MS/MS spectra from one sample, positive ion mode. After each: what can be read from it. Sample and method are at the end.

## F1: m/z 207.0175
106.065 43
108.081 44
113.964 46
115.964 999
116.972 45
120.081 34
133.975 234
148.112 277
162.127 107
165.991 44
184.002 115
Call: Reads as inorganic or metal-containing ion. (p = 0.80). Retention time: 560 s.

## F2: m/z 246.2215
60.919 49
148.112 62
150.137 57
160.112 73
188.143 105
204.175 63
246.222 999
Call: C17H28N+; most likely C17H27N as [M+H]+. No structure assigned. (p = 0.87). Retention time: 552 s.
Peaks: 148.112: C10H14N+; 160.112: C11H14N+; 188.143: C13H18N+; 204.175: C14H22N+; 246.222: C17H28N+ (precursor)
Possible structures for C17H27N [M+H]+ (probability): 3,4,5-trimethyl-1,7-di(propan-2-yl)-2,3-dihydroindole, Cc1cc(C(C)C)c2c(c1C)C(C)CN2C(C)C, p=0.09; 1,6,7-trimethyl-3,4-di(propan-2-yl)-2,3-dihydroindole, Cc1cc(C(C)C)c2c(c1C)N(C)CC2C(C)C, p=0.06; 4,6,7-tri(propan-2-yl)-2,3-dihydro-1H-indole, CC(C)c1cc(C(C)C)c(C(C)C)c2c1CCN2, p=0.03; not listed, p=0.82

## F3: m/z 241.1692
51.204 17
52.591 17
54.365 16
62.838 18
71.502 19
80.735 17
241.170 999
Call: Ion formula probably C16H21N2+. This scan alone may not settle the call. Retention time: 563 s.

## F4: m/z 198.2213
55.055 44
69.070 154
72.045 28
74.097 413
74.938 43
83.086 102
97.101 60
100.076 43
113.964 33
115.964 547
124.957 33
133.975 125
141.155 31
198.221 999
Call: C13H28N+; most likely C13H27N as [M+H]+. No structure assigned. (p = 0.70). Retention time: 554 s.
Peaks: 55.055: C4H7+; 69.070: C5H9+; 74.097: C4H12N+; 83.086: C6H11+; 97.101: C7H13+; 198.221: C13H28N+ (precursor)
Possible structures for C13H27N [M+H]+ (probability): CCCCNC1CCCCCCCC1 (in silico), p=0.08; CCN(CC)CC(C)CCC=C(C)C (in silico), p=0.03; not listed, p=0.89

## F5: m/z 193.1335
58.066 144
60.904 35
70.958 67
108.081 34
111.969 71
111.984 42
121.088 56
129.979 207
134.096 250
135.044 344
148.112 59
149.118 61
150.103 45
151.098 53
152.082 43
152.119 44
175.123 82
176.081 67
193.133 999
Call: Ion formula probably C11H17N2O+. Retention time: 555 s.

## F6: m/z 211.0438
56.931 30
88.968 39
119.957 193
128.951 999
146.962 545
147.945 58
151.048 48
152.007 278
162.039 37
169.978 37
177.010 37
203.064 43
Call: Reads as inorganic or metal-containing ion. (p = 0.80). Retention time: 548 s.

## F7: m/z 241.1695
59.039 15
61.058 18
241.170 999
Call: Ion formula probably C16H21N2+. This scan alone may not settle the call. Retention time: 552 s.

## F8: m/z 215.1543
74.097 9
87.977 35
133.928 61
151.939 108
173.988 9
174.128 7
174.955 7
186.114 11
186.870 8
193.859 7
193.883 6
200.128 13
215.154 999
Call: Reads as inorganic or metal-containing ion. (p = 0.80). Retention time: 549 s.

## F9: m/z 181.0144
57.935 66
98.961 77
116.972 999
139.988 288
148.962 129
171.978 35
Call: Reads as inorganic or metal-containing ion. (p = 0.80). Retention time: 550 s.

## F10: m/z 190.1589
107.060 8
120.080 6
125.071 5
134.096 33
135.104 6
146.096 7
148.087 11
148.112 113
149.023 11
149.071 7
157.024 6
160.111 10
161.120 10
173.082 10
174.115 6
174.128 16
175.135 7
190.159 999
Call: Ion formula C13H20N+; adduct and structure open. This scan alone may not settle the call. (p = 0.94). Retention time: 552 s.
Peaks: 120.080: C8H10N+; 134.096: C9H12N+; 146.096: C10H12N+; 148.112: C10H14N+; 160.111: C11H14N+; 174.128: C12H16N+; 190.159: C13H20N+ (precursor)

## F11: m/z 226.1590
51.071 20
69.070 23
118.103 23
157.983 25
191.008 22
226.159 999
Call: Ion formula probably C16H20N+. This scan alone may not settle the call. Retention time: 563 s.

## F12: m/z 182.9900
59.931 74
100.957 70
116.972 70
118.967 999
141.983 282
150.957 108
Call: Reads as inorganic or metal-containing ion. (p = 0.80). Retention time: 547 s.

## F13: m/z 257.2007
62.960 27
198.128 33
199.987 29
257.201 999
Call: Ion formula probably C17H25N2+. Retention time: 562 s.

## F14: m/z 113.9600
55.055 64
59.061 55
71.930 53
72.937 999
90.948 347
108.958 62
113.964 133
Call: Reads as inorganic or metal-containing ion. (p = 0.80). Retention time: 545 s.

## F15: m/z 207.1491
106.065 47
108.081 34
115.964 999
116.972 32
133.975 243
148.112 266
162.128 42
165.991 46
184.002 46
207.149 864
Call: Ion formula probably C12H19N2O+. This ion alone may not settle the call. Retention time: 559 s.

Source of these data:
Species: Rattus
Acquired on: Q Exactive
Preparation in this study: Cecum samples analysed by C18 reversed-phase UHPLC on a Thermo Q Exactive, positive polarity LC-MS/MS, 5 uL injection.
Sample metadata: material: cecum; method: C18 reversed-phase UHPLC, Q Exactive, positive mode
Title: SEED - Rat Cecum
